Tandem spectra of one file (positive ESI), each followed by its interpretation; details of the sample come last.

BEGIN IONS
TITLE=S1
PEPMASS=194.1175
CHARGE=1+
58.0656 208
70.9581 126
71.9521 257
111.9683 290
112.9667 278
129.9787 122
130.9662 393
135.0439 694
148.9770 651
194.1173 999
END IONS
[M]+ of C11H16NO2; best candidate, uncertain: (4-carboxyphenyl)methyl-trimethylazanium, C[N+](C)(C)Cc1ccc(C(=O)O)cc1. Some main peaks are unassigned, so the spectrum may be mixed. It comes off at 244 s.

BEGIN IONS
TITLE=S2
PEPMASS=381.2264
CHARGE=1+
57.0339 101 C3H5O+
81.0699 189 C6H9+
93.0700 107 C7H9+
95.0853 86 C7H11+
97.1012 77 C7H13+
107.0854 123 C8H11+
125.0966 75 C8H13O+
137.0963 214 C9H13O+
289.1798 277 C18H25O3+
381.2259 999 C21H33O6+ (precursor)
END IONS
Tentative composition C21H33O6+. This scan alone may not settle the call. It comes off at 247 s.

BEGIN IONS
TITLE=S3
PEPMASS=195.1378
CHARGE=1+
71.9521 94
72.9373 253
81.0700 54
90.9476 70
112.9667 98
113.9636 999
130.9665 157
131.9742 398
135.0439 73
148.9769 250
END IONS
C12H19O2+; most likely C12H18O2 as [M+H]+. No structure assigned. Some main peaks are unassigned, so the spectrum may be mixed. It comes off at 247 s.

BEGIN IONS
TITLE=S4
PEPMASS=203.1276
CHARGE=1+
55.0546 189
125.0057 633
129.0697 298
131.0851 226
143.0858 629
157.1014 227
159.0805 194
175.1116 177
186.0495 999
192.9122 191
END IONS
Tentative composition C10H19O4+. This scan alone may not settle the call. It comes off at 248 s.

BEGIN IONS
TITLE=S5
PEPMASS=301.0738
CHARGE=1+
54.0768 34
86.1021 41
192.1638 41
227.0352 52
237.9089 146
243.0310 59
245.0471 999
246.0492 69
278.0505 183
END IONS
Ranked ion formulas (unconfirmed): C13H17O6S+ 0.09. It comes off at 249 s.

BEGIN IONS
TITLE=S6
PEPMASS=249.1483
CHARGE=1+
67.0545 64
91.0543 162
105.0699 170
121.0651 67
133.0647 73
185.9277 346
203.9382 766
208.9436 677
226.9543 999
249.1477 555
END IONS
Tentative composition C15H21O3+. This scan alone may not settle the call. Some main peaks are unassigned, so the spectrum may be mixed. It comes off at 251 s.

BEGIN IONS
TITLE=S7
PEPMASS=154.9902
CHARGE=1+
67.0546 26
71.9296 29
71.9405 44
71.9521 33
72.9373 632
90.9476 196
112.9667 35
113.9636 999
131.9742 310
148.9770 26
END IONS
Reads as inorganic or metal-containing ion. It comes off at 254 s.

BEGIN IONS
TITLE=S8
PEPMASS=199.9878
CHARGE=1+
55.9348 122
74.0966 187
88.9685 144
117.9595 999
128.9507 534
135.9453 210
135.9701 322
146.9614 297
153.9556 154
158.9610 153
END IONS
Reads as inorganic or metal-containing ion. It comes off at 258 s.

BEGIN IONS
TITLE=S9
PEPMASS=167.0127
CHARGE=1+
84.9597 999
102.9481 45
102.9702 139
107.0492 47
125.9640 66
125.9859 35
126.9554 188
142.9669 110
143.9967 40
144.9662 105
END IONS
Reads as inorganic or metal-containing ion. It comes off at 258 s.

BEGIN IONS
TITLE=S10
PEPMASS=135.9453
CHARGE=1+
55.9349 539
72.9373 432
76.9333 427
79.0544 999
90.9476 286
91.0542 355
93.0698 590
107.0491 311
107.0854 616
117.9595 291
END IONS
Reads as inorganic or metal-containing ion. It comes off at 261 s.

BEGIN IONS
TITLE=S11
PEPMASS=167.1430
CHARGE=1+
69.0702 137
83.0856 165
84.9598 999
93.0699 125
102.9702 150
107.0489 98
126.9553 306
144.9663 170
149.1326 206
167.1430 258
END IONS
The ion is C11H19O+. Some main peaks are unassigned, so the spectrum may be mixed. It comes off at 262 s.

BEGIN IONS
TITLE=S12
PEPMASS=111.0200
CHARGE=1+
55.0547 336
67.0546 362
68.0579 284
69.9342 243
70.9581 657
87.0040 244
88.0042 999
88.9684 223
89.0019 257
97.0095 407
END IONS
Unassigned. It comes off at 263 s.

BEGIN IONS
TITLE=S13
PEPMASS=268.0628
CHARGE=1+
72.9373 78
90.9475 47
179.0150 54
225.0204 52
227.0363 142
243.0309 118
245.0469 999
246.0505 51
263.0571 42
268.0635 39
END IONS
Reads as iron adduct ion (FeC11H18NO3+). It comes off at 264 s.

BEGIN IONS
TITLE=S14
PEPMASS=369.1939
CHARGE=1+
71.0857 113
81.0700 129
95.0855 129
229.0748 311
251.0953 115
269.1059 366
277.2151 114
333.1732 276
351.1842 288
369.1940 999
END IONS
Ranked ion formulas (unconfirmed): C16H33O7S+ 0.86. The first would be C16H32O7S as [M+H]+. Under C16H33O7S+: fragments: 351.1842 C16H31O6S+, 333.1732 C16H29O5S+, 269.1059 C10H21O6S+, 251.0953 C10H19O5S+, 229.0748 C7H17O6S+, 95.0855 C7H11+, 81.0700 C6H9+, 71.0857 C5H11+. Losses from the precursor: H2O to 351.1842, 2 H2O to 333.1732. It comes off at 264 s.

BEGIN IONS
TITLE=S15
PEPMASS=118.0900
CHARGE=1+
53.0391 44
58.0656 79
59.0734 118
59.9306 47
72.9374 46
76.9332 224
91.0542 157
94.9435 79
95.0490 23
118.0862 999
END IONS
Unknown. It comes off at 265 s.

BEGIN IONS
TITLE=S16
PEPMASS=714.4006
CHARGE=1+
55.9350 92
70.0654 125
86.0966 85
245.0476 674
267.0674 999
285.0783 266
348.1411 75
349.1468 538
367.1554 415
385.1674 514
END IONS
Ranked ion formulas (unconfirmed): C43H56NO8+ 0.31. By mass alone: 86.0966 C5H12N+, 70.0654 C4H8N+. It comes off at 265 s.

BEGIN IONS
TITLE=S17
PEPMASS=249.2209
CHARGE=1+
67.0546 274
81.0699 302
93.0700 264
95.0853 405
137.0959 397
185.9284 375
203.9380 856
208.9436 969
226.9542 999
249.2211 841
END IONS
The ion is C17H29O+. It comes off at 265 s.

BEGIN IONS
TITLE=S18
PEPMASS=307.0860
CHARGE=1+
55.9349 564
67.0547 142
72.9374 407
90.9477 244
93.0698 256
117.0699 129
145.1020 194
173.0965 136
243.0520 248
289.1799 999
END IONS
By mass alone: 117.0699 C9H9+, 93.0698 C7H9+, 67.0547 C5H7+. It comes off at 266 s.

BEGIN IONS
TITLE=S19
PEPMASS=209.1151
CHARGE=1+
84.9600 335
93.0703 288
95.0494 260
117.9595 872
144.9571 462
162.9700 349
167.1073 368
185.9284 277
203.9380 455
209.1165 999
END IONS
Unassigned. It comes off at 267 s.

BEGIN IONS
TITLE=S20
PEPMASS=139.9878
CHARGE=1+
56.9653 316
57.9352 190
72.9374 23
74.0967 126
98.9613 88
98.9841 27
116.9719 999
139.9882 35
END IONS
Reads as inorganic or metal-containing ion. It comes off at 268 s.

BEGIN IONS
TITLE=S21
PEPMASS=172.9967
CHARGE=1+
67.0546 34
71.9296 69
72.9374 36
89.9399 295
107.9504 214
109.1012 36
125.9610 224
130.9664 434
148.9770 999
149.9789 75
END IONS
Reads as inorganic or metal-containing ion. It comes off at 271 s.

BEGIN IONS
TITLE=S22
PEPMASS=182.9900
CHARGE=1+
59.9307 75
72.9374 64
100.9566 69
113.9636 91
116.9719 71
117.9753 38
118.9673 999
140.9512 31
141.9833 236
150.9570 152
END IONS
Reads as inorganic or metal-containing ion. It comes off at 271 s.

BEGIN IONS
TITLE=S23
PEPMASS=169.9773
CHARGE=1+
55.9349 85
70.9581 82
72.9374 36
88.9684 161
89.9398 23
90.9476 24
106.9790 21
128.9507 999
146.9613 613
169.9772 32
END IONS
Reads as inorganic or metal-containing ion. It comes off at 272 s.

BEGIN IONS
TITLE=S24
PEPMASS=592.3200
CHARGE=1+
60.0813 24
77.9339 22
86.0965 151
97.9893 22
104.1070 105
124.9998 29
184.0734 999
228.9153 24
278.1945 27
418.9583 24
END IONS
By mass alone: 104.1070 C5H14NO+, 86.0965 C5H12N+. It comes off at 273 s.

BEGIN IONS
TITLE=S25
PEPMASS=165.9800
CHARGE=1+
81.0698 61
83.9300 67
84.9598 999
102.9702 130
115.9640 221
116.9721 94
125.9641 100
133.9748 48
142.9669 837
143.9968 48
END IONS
Reads as inorganic or metal-containing ion. It comes off at 274 s.

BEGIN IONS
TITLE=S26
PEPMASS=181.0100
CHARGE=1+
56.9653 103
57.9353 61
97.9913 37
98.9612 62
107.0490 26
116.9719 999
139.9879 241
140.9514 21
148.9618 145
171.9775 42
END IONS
Reads as inorganic or metal-containing ion. It comes off at 275 s.

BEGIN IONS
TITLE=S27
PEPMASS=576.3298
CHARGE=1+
86.0965 133 C5H12N+
104.1068 110 C5H14NO+
124.9998 33
184.0733 999 C5H15NO4P+
END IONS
C28H51NO9P+; most likely C28H50NO9P as [M+H]+. No structure assigned. It comes off at 279 s.

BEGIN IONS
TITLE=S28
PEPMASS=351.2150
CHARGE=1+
67.0546 207 C5H7+
71.0858 140 C5H11+
81.0700 184 C6H9+
93.0698 124 C7H9+
95.0856 117 C7H11+
99.0805 138 C6H11O+
107.0857 98 C8H11+
259.2049 93 C18H27O+
277.2151 95
351.2145 999 C20H31O5+ (precursor)
END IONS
The ion is C20H31O5+. This scan alone may not settle the call. It comes off at 279 s.

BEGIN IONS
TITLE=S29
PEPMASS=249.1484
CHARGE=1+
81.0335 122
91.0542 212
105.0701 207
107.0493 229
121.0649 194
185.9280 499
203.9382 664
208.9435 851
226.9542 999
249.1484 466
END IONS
Tentative composition C15H21O3+. This spectrum alone may not be enough to confirm it. Some main peaks are unassigned, so the spectrum may be mixed. It comes off at 282 s.

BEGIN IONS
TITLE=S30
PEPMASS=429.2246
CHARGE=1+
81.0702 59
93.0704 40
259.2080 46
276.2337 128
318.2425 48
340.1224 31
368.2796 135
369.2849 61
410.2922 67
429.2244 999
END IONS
By mass alone: 93.0704 C7H9+, 81.0702 C6H9+. It comes off at 283 s.

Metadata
Sample origin: Mus musculus
MS platform: Q Exactive
Run details: method: C18 reverse phase, positive ESI, Q Exactive; extract: methanol-water (1:1); sex: female
Data set: ABX 3D Mouse Plates 17-21
Repository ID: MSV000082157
